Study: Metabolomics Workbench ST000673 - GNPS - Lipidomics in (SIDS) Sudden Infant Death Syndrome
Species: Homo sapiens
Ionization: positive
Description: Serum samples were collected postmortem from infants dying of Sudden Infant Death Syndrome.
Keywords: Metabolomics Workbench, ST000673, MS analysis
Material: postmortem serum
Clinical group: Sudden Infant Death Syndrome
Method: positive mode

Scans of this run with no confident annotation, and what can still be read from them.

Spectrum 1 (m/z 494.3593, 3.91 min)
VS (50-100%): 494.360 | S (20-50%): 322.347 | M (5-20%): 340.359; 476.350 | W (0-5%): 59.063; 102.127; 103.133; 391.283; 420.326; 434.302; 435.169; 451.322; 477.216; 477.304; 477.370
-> Probably LPE O-20:1, C25H52NO6P, as [M+H]+.
Fragment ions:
102.127 C6H16N+
322.347 C22H44N+
340.359 C22H46NO+
420.326 C22H47NO4P+ (loss of C3H6O2)
434.302 C22H45NO5P+ (loss of C3H8O)
476.350 C25H51NO5P+ (loss of H2O)
494.360 C25H53NO6P+ precursor

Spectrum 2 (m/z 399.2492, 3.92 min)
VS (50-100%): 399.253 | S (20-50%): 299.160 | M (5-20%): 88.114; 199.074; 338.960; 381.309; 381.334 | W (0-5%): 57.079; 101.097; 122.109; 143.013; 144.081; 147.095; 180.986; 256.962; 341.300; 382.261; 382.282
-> Tentative composition C18H40O7P+. The call may need more than this one scan.

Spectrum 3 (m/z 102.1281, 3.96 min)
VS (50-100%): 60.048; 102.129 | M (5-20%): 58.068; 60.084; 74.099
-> Tentative composition C6H16N+.

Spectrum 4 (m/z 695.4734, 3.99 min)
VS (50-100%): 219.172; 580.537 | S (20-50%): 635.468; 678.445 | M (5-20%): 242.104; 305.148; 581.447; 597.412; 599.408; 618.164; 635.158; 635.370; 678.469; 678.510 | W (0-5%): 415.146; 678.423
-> Tentative composition C40H63N4O6+.
Fragment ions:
219.172 C13H21N3+•
242.104 C11H16NO5+
305.148 C11H21N4O6+
597.412 C35H55N3O5+•
599.408 C35H55N2O6+ (loss of C5H8N2)
635.468 C39H61N3O4+•
678.469 C40H62N4O5+•

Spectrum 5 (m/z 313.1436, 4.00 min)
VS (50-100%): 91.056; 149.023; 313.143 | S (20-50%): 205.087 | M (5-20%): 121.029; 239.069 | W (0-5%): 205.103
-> Likely Benzyl butyl phthalate, CCCCOC(=O)c1ccccc1C(=O)OCc1ccccc1 or a close isomer (C19H20O4, [M+H]+).
Possible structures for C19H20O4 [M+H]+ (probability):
0.45 Benzyl butyl phthalate, CCCCOC(=O)c1ccccc1C(=O)OCc1ccccc1
0.55 other
Fragment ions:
121.029 C7H5O2+
149.023 C8H5O3+
205.087 C12H13O3+
205.103 C16H13+
313.143 C19H21O4+ precursor

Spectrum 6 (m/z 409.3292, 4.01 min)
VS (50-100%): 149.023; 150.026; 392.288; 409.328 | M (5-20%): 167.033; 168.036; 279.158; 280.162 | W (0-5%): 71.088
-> The ion is C23H46NaO4+. This ion alone may not settle the call.

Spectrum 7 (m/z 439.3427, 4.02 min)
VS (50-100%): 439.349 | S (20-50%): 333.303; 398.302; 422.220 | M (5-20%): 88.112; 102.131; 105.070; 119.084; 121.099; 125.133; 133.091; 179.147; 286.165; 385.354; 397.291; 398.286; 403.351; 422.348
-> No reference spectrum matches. No confident formula. Fragments with one fitting formula: 125.133 C9H17+, 105.070 C8H9+, 88.112 C5H14N+.

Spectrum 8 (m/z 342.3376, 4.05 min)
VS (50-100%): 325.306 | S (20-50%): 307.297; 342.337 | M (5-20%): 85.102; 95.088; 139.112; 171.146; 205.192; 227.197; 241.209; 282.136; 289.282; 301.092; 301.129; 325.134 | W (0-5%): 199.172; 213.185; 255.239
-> Tentative composition C21H44NO2+.

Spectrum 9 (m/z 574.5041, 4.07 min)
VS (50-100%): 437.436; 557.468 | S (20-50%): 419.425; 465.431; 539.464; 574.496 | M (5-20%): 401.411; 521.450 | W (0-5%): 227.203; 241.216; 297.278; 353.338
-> Likely formula C33H64O6 ([M+NH4]+, ion C33H68NO6+).

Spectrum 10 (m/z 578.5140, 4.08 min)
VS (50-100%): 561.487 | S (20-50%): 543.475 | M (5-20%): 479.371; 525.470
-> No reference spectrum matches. Candidate ion formulas, none certain: C36H68NO4+ (score 0.91, explains 54%). Top candidate: [M+NH4]+ of C36H64O4. Under C36H68NO4+: assigned ions: 561.487 C36H65O4+, 543.475 C36H63O3+, 525.470 C36H61O2+. Neutral losses: NH3 to 561.487.

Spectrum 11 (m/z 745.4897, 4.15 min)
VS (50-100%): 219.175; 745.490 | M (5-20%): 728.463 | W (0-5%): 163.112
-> [M+NH4]+ of C44H61N3O6; best candidate, uncertain: CC(C)(C)c1cc(Cn2c(=O)n(Cc3cc(C(C)(C)C)c(O)c(C(C)(C)C)c3)c(=O)n(Cc3cc(C(C)(C)C)c(O)c(C(C)(C)C)c3)c2=O)ccc1O. Likely class: Benzene and substituted derivatives.
Possible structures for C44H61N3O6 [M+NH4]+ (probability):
0.67 CC(C)(C)c1cc(Cn2c(=O)n(Cc3cc(C(C)(C)C)c(O)c(C(C)(C)C)c3)c(=O)n(Cc3cc(C(C)(C)C)c(O)c(C(C)(C)C)c3)c2=O)ccc1O
0.33 other
Fragment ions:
163.112 C11H15O+
219.175 C15H23O+
728.463 C44H62N3O6+ (loss of NH3)
745.490 C44H65N4O6+ precursor

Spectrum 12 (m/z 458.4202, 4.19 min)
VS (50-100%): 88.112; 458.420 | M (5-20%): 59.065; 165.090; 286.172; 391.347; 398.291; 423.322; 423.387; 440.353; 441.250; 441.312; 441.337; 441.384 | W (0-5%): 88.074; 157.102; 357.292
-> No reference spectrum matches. Candidate ion formulas, none certain: C27H56NO4+ (score 0.16, explains 31%). Fragments with one fitting formula: 88.112 C5H14N+.

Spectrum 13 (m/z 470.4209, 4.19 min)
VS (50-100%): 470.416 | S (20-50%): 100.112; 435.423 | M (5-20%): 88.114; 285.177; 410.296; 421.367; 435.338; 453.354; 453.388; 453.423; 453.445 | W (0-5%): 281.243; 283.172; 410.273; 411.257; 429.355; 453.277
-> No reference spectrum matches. No confident formula. Fragments with one fitting formula: 100.112 C6H14N+.

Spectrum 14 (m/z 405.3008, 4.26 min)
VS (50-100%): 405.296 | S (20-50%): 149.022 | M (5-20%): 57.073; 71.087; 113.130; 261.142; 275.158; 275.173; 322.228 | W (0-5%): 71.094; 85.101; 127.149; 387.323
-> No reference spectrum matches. No confident formula. Fragments with one fitting formula: 127.149 C9H19+, 85.101 C6H13+.

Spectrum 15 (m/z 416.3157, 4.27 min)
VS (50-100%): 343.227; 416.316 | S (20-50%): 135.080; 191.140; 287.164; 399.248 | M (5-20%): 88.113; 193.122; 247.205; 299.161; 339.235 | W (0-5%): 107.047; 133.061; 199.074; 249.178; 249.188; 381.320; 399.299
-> Likely formula C26H38O3 ([M+NH4]+, ion C26H42NO3+). This scan alone may not settle the call.
Fragment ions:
135.080 C9H11O+
193.122 C12H17O2+
247.205 C17H27O+
287.164 C18H23O3+
343.227 C22H31O3+ (loss of C4H11N)
416.316 C26H42NO3+ precursor

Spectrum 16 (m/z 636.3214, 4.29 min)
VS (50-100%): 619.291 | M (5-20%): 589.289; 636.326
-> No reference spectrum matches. Candidate ion formulas, none certain: C33H47N3NaO8+ (score 0.08, explains 56%).

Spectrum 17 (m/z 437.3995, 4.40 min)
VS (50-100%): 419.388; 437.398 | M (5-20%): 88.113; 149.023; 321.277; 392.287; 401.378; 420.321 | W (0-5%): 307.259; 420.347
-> Tentatively the lipid FA 28:2;O (C28H52O3, [M+H]+).
Fragment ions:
401.378 C28H49O+ (loss of 2 H2O)
419.388 C28H51O2+ (loss of H2O)
437.398 C28H53O3+ precursor

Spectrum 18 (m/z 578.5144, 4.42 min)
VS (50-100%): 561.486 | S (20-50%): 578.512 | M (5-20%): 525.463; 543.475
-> Likely formula C36H64O4 ([M+NH4]+, ion C36H68NO4+). Likely class: Fatty Acyls.
Possible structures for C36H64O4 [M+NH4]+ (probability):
0.30 CCCCCCC1C=CC(CCCCCCCC(=O)O)C(C=CCCCCCCCC(=O)O)C1CCCCCC
0.13 CCCCCC=CCC1C(CCCCCC)C=CC(CCCCCCCC(=O)O)C1CCCCCCCC(=O)O
0.09 CCCCCC1C=CC(CCCCCCCCC(=O)O)C(C=CCCCCCCCCC(=O)O)C1CCCCC
0.48 other
Fragment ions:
561.486 C36H65O4+ (loss of NH3)
578.512 C36H68NO4+ precursor

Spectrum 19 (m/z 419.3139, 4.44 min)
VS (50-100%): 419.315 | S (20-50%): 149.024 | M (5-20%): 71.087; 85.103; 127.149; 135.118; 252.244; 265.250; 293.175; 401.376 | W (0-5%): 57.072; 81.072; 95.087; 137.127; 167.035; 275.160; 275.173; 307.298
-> Likely formula C26H42O4 ([M+H]+, ion C26H43O4+). Likely class: Benzene and substituted derivatives.
Possible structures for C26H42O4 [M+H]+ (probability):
0.07 Bis(3,5,5-trimethylhexyl) phthalate, CC(CCOC(=O)c1ccccc1C(=O)OCCC(C)CC(C)(C)C)CC(C)(C)C
0.03 Diisononyl phthalate, CC(C)CCCCCCOC(=O)c1ccccc1C(=O)OCCCCCCC(C)C
0.90 other
Fragment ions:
127.149 C9H19+
149.024 C8H5O3+
293.175 C17H25O4+
307.298 C21H39O+
419.315 C26H43O4+ precursor

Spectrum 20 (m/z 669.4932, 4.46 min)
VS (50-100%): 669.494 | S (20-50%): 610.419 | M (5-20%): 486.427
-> Tentatively the lipid SM 30:1;O2 (C35H71N2O6P, [M+Na]+).
Fragment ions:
486.427 C30H57NNaO2+
610.419 C32H62NNaO6P+ (loss of C3H9N)
669.494 C35H71N2NaO6P+ precursor

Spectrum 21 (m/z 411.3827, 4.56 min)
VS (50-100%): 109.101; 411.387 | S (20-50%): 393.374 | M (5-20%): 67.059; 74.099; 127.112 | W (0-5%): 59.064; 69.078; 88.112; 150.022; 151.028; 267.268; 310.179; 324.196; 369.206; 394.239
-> The ion is C26H51O3+. This scan alone may not settle the call.
Fragment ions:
109.101 C8H13+
127.112 C8H15O+
267.268 C18H35O+
393.374 C26H49O2+ (loss of H2O)
411.387 C26H51O3+ precursor

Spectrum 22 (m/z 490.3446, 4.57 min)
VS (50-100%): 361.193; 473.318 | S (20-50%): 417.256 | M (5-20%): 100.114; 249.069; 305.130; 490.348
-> Tentative composition C29H49NO3P+.
Possible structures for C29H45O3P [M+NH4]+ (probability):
0.30 bis(2,4-ditert-butylphenyl) methyl phosphite, COP(Oc1ccc(C(C)(C)C)cc1C(C)(C)C)Oc1ccc(C(C)(C)C)cc1C(C)(C)C
0.11 CC(C)(C)c1ccc(OP(C)(=O)Oc2ccc(C(C)(C)C)cc2C(C)(C)C)c(C(C)(C)C)c1
0.59 other
Fragment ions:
305.130 C17H22O3P+
361.193 C21H30O3P+
417.256 C25H38O3P+ (loss of C4H11N)
473.318 C29H46O3P+ (loss of NH3)
490.348 C29H49NO3P+ precursor

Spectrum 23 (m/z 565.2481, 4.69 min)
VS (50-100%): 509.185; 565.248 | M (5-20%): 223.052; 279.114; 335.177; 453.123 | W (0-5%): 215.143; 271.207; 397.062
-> Tentative composition C29H43O7P2+.
Fragment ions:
215.143 C15H19O+
223.052 C11H12O3P+
271.207 C19H27O+
397.062 C17H19O7P2+
453.123 C21H27O7P2+
509.185 C25H35O7P2+ (loss of C4H8)
565.248 C29H43O7P2+ precursor

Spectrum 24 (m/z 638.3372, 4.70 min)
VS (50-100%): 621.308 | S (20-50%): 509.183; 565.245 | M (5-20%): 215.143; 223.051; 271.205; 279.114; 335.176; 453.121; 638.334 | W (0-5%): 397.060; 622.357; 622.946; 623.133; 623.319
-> Tentative composition C33H54NO7P2+.
Possible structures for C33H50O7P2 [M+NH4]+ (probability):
0.34 CC(C)(C)c1ccc(OP2OCC3(CO2)COP(=O)(Oc2ccc(C(C)(C)C)cc2C(C)(C)C)OC3)c(C(C)(C)C)c1
0.66 other
Fragment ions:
215.143 C15H19O+
271.205 C19H27O+
397.060 C17H19O7P2+
453.121 C21H27O7P2+
509.183 C25H35O7P2+
621.308 C33H51O7P2+ (loss of NH3)
638.334 C33H54NO7P2+ precursor

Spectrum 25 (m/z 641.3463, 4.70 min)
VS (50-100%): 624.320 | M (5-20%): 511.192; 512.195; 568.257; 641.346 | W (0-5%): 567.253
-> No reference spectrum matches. Candidate ion formulas, none certain: C35H50ClN4O5+ (score 0.08, explains 85%). Neutral losses: NH3 to 624.320.
